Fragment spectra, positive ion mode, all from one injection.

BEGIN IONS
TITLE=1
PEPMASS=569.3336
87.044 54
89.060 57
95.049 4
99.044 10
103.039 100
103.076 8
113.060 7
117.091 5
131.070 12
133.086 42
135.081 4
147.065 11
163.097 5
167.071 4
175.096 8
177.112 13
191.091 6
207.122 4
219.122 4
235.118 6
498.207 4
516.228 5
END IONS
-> Low-mass fragments fit 103.039 C4H7O3+, 89.060 C4H9O2+, 87.044 C4H7O2+. Often a marker: 89.060 (polyethylene glycol unit); isomers are possible. Ranked ion formulas (unconfirmed): C30H49O10+ 0.17. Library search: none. RT 4.3 min.

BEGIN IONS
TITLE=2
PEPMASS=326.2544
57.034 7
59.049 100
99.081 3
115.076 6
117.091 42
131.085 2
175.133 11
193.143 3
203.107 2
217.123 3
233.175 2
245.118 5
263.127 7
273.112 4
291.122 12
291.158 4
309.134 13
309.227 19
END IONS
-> [M+NH4]+ of C15H32O6; probably PPG (5), CC(O)COC(C)COC(C)COC(C)COC(C)CO or a near isomer. Likely class: Organooxygen compounds. RT 4.3 min.
Annotated peaks: 309.227 = C15H33O6+ loss of NH3; 175.133 = C9H19O3+; 117.091 = C6H13O2+; 115.076 = C6H11O2+; 59.049 = C3H7O+; 57.034 = C3H5O+
Ranked candidates for C15H32O6 [M+NH4]+: 0.42 PPG (5), CC(O)COC(C)COC(C)COC(C)COC(C)CO; 0.07 OCCCOCCCOCCCOCCCOCCCO; 0.05 CC(O)COC(C)COCC(C)OCC(C)OCC(C)O; 0.04 CC(O)COCC(C)OC(C)COCC(C)OC(C)CO; 0.42 not listed

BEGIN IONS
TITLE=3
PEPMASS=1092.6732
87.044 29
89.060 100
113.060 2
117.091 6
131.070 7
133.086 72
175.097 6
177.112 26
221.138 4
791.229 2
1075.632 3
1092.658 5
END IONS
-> [M+NH4]+ of C48H98O25, probably OCCOCCOCCOCCOCCOCCOCCOCCOCCOCCOCCOCCOCCOCCOCCOCCOCCOCCOCCOCCOCCOCCOCCOCCO. RT 4.2 min.
Annotated peaks: 177.112 = C8H17O4+; 175.097 = C8H15O4+; 133.086 = C6H13O3+; 131.070 = C6H11O3+; 117.091 = C6H13O2+; 89.060 = C4H9O2+; 87.044 = C4H7O2+
Ranked candidates for C48H98O25 [M+NH4]+: 0.71 OCCOCCOCCOCCOCCOCCOCCOCCOCCOCCOCCOCCOCCOCCOCCOCCOCCOCCOCCOCCOCCOCCOCCOCCO; 0.29 not listed

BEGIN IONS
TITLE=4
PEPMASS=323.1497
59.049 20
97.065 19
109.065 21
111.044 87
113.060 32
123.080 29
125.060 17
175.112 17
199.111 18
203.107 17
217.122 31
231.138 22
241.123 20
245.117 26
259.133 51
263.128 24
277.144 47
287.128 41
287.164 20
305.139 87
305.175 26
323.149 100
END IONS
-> Likely formula C17H22O6 ([M+H]+, ion C17H23O6+). RT 4.2 min.
Annotated peaks: 323.149 = precursor; 305.139 = C17H21O5+ loss of H2O; 287.128 = C17H19O4+ loss of 2 H2O; 277.144 = C16H21O4+ loss of CH2O2; 263.128 = C15H19O4+ loss of C2H4O2; 259.133 = C16H19O3+ loss of CH2O2 + H2O; 245.117 = C15H17O3+ loss of C2H6O3; 241.123 = C16H17O2+ loss of CH6O4; 231.138 = C15H19O2+ loss of C2H4O4; 217.122 = C14H17O2+; 203.107 = C13H15O2+; 199.111 = C14H15O+; 175.112 = C12H15O+; 125.060 = C7H9O2+; 123.080 = C8H11O+; 113.060 = C6H9O2+; 111.044 = C6H7O2+; 109.065 = C7H9O+; 97.065 = C6H9O+; 59.049 = C3H7O+
Ranked candidates for C17H22O6 [M+H]+: 0.08 CC1CC2OC(=O)C3(C)C2C(OC3(C)O)C2(C)C(=O)C3OC3C12; 0.04 CC(C)(C)C12CC3OC(=O)C4(CCCC34C13COC(=O)C3O)O2; 0.04 CC(C=CC1(O)C(C)=C(CC(=O)O)C(=O)CC1(C)C)=CC(=O)O; 0.04 CC1CCC23C4C(=O)OC2(OC2OC(=O)C4C2(C)C3(C)C)C1O; 0.80 not listed

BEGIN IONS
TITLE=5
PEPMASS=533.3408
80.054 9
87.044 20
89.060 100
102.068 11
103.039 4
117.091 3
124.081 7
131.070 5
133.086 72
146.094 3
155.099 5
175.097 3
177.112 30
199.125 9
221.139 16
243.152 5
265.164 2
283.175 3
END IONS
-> Low-mass fragments fit 89.060 C4H9O2+, 87.044 C4H7O2+. Often a marker: 89.060 (polyethylene glycol unit); isomers are possible. Formula: undetermined. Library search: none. RT 4.1 min.

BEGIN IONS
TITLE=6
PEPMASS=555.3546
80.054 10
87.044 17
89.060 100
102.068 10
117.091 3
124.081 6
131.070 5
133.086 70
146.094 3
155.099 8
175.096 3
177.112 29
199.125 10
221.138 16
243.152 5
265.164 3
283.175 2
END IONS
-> Low-mass fragments fit 89.060 C4H9O2+, 87.044 C4H7O2+. Often a marker: 89.060 (polyethylene glycol unit); isomers are possible. Formula: undetermined. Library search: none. RT 4.2 min.

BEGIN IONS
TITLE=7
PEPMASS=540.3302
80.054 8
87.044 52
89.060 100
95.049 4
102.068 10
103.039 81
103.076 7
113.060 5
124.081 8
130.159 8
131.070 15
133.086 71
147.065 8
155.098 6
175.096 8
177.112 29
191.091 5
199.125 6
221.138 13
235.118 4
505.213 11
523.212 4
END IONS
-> Low-mass fragments fit 130.159 C8H20N+, 103.039 C4H7O3+, 89.060 C4H9O2+, 87.044 C4H7O2+. Often a marker: 89.060 (polyethylene glycol unit); isomers are possible. Ranked ion formulas (unconfirmed): C25H51NO9P+ 0.26. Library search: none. RT 4.2 min.

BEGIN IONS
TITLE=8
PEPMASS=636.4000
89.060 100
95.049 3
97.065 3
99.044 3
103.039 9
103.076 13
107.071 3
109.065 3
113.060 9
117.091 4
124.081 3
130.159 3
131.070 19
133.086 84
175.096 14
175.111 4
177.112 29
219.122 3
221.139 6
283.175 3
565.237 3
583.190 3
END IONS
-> Low-mass fragments fit 103.039 C4H7O3+, 89.060 C4H9O2+. Often a marker: 89.060 (polyethylene glycol unit); isomers are possible. Ranked ion formulas (unconfirmed): C35H59NO7P+ 0.10. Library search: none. RT 4.3 min.

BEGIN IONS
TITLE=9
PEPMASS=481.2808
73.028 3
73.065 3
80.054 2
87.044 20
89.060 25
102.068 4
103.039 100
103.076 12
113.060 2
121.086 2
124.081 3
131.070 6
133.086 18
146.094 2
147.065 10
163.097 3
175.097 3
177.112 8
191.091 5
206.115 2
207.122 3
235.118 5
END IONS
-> Low-mass fragments fit 103.039 C4H7O3+, 89.060 C4H9O2+, 87.044 C4H7O2+. Often a marker: 89.060 (polyethylene glycol unit); isomers are possible. Ranked ion formulas (unconfirmed): C26H41O8+ 0.43. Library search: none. RT 4.1 min.

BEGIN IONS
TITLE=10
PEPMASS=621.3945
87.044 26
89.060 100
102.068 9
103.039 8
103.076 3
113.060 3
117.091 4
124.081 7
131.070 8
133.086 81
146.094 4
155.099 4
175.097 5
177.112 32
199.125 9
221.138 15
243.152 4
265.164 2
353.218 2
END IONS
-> Low-mass fragments fit 103.039 C4H7O3+, 89.060 C4H9O2+, 87.044 C4H7O2+. Often a marker: 89.060 (polyethylene glycol unit); isomers are possible. Formula: undetermined. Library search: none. RT 4.3 min.

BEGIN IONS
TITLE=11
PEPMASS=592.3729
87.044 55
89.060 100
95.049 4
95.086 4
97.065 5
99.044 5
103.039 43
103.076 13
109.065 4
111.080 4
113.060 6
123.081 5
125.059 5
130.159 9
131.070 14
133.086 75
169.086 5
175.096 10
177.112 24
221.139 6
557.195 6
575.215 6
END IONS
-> Low-mass fragments fit 130.159 C8H20N+, 103.039 C4H7O3+, 89.060 C4H9O2+, 87.044 C4H7O2+. Often a marker: 89.060 (polyethylene glycol unit); isomers are possible. Formula: undetermined. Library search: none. RT 4.2 min.

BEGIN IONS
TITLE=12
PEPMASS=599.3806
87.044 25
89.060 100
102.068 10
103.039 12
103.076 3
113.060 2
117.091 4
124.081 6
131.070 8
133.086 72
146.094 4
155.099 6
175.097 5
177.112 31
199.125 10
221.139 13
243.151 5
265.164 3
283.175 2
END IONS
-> Low-mass fragments fit 103.039 C4H7O3+, 89.060 C4H9O2+, 87.044 C4H7O2+. Often a marker: 89.060 (polyethylene glycol unit); isomers are possible. Formula: undetermined. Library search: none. RT 4.2 min.

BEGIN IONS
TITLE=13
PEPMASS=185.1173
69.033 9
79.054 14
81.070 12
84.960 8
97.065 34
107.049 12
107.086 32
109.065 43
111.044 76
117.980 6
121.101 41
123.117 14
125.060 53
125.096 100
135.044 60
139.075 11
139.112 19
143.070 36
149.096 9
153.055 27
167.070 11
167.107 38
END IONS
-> Composition C10H17O3+; not identified further. A better scan would help confirm this. RT 4.2 min.
Annotated peaks: 167.107 = C10H15O2+ loss of H2O; 149.096 = C10H13O+ loss of 2 H2O; 143.070 = C7H11O3+ loss of C3H6; 139.112 = C9H15O+ loss of CH2O2; 139.075 = C8H11O2+ loss of C2H6O; 125.096 = C8H13O+ loss of C2H4O2; 125.060 = C7H9O2+ loss of C3H8O; 123.117 = C9H15+ loss of CH2O3; 121.101 = C9H13+ loss of CH2O2 + H2O; 111.044 = C6H7O2+ loss of C4H10O; 109.065 = C7H9O+ loss of C3H8O2; 107.086 = C8H11+ loss of C2H6O3; 107.049 = C7H7O+ loss of C3H10O2; 97.065 = C6H9O+ loss of C4H8O2; 81.070 = C6H9+; 79.054 = C6H7+; 69.033 = C4H5O+

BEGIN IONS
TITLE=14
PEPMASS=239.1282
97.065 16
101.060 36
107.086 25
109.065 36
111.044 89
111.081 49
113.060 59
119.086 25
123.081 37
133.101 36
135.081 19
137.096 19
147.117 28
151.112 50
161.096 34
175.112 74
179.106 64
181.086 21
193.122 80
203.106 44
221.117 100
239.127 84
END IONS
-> Likely formula C13H18O4 ([M+H]+, ion C13H19O4+). RT 4.2 min.
Annotated peaks: 239.127 = precursor; 221.117 = C13H17O3+ loss of H2O; 203.106 = C13H15O2+ loss of 2 H2O; 193.122 = C12H17O2+ loss of CH2O2; 181.086 = C10H13O3+ loss of C3H6O; 179.106 = C11H15O2+ loss of C2H4O2; 175.112 = C12H15O+ loss of CH2O2 + H2O; 161.096 = C11H13O+ loss of C2H6O3; 151.112 = C10H15O+ loss of C3H4O3; 147.117 = C11H15+ loss of C2H4O4; 137.096 = C9H13O+; 135.081 = C9H11O+; 133.101 = C10H13+; 123.081 = C8H11O+; 119.086 = C9H11+; 113.060 = C6H9O2+; 111.081 = C7H11O+; 111.044 = C6H7O2+; 109.065 = C7H9O+; 107.086 = C8H11+; 101.060 = C5H9O2+; 97.065 = C6H9O+

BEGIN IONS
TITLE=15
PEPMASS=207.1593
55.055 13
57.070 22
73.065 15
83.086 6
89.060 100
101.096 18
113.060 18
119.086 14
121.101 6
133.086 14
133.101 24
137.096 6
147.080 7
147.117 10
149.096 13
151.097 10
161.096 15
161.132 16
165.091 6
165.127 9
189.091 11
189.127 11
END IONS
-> [M+H]+ of C10H22O4; probably Triethylene glycol monobutyl ether, CCCCOCCOCCOCCO or a near isomer. Likely class: Organooxygen compounds. RT 4.3 min.
Annotated peaks: 151.097 = C6H15O4+ loss of C4H8; 137.096 = C9H13O+ loss of CH10O3; 133.086 = C6H13O3+ loss of C4H10O; 121.101 = C9H13+ loss of CH10O4; 119.086 = C9H11+ loss of CH12O4; 113.060 = C6H9O2+ loss of C4H14O2; 101.096 = C6H13O+; 89.060 = C4H9O2+; 83.086 = C6H11+; 73.065 = C4H9O+; 57.070 = C4H9+; 55.055 = C4H7+
Ranked candidates for C10H22O4 [M+H]+: 0.36 Triethylene glycol monobutyl ether, CCCCOCCOCCOCCO; 0.64 not listed

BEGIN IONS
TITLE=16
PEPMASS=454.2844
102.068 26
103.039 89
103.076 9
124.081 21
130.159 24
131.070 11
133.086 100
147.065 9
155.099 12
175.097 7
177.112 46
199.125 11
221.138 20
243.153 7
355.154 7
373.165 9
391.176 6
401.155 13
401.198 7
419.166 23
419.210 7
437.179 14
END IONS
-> Tentative composition C24H40NO7+. This spectrum alone may not be enough to confirm it. RT 4.3 min.
Annotated peaks: 175.097 = C8H15O4+; 147.065 = C6H11O4+; 131.070 = C6H11O3+; 103.076 = C5H11O2+; 103.039 = C4H7O3+

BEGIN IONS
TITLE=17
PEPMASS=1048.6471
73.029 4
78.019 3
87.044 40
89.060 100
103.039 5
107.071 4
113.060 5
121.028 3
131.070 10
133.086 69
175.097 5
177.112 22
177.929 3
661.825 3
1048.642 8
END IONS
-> Tentatively OCCOCCOCCOCCOCCOCCOCCOCCOCCOCCOCCOCCOCCOCCOCCOCCOCCOCCOCCOCCOCCOCCOCCO (C46H94O24, [M+NH4]+). RT 4.1 min.
Annotated peaks: 1048.642 = precursor; 177.112 = C8H17O4+; 175.097 = C8H15O4+; 133.086 = C6H13O3+; 131.070 = C6H11O3+; 113.060 = C6H9O2+; 103.039 = C4H7O3+; 89.060 = C4H9O2+; 87.044 = C4H7O2+
Ranked candidates for C46H94O24 [M+NH4]+: 0.67 OCCOCCOCCOCCOCCOCCOCCOCCOCCOCCOCCOCCOCCOCCOCCOCCOCCOCCOCCOCCOCCOCCOCCO; 0.33 not listed

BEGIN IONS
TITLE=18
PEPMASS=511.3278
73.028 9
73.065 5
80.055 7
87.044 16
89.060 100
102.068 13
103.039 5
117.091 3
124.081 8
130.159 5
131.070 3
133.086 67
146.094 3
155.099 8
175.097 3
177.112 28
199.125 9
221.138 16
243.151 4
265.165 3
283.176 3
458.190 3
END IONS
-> Low-mass fragments fit 103.039 C4H7O3+, 89.060 C4H9O2+, 87.044 C4H7O2+, 73.028 C3H5O2+. Often a marker: 89.060 (polyethylene glycol unit); isomers are possible. Formula: undetermined. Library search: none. RT 4.1 min.

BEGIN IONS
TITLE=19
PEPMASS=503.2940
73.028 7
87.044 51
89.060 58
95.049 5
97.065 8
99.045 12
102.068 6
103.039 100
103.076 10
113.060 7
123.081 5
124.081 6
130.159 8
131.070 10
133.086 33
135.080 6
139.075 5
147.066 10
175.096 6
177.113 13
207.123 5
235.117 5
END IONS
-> Low-mass fragments fit 130.159 C8H20N+, 103.039 C4H7O3+, 89.060 C4H9O2+, 87.044 C4H7O2+, 73.028 C3H5O2+. Often a marker: 89.060 (polyethylene glycol unit); isomers are possible. Formula: undetermined. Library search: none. RT 4.2 min.

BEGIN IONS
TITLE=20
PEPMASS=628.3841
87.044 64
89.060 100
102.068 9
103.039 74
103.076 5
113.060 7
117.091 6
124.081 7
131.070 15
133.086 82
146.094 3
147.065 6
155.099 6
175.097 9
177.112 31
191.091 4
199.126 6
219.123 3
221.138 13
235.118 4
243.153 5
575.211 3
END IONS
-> Low-mass fragments fit 103.039 C4H7O3+, 89.060 C4H9O2+, 87.044 C4H7O2+. Often a marker: 89.060 (polyethylene glycol unit); isomers are possible. Ranked ion formulas (unconfirmed): C29H59NO11P+ 0.09. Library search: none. RT 4.3 min.

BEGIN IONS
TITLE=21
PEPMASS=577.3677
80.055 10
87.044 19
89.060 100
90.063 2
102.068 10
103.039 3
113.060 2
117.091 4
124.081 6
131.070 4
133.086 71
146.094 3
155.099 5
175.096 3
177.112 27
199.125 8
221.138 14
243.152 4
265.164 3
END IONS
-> Low-mass fragments fit 89.060 C4H9O2+, 87.044 C4H7O2+. Often a marker: 89.060 (polyethylene glycol unit); isomers are possible. Formula: undetermined. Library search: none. RT 4.2 min.

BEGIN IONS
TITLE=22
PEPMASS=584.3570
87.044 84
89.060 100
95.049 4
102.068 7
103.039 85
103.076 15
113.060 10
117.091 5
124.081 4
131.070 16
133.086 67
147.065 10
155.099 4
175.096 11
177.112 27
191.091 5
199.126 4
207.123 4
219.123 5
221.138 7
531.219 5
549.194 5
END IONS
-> Low-mass fragments fit 103.039 C4H7O3+, 89.060 C4H9O2+, 87.044 C4H7O2+. Often a marker: 89.060 (polyethylene glycol unit); isomers are possible. Ranked ion formulas (unconfirmed): C27H55NO10P+ 0.14. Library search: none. RT 4.3 min.

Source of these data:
Species named by the depositors: Cyanobacteria
MS platform: Q Exactive
Preparation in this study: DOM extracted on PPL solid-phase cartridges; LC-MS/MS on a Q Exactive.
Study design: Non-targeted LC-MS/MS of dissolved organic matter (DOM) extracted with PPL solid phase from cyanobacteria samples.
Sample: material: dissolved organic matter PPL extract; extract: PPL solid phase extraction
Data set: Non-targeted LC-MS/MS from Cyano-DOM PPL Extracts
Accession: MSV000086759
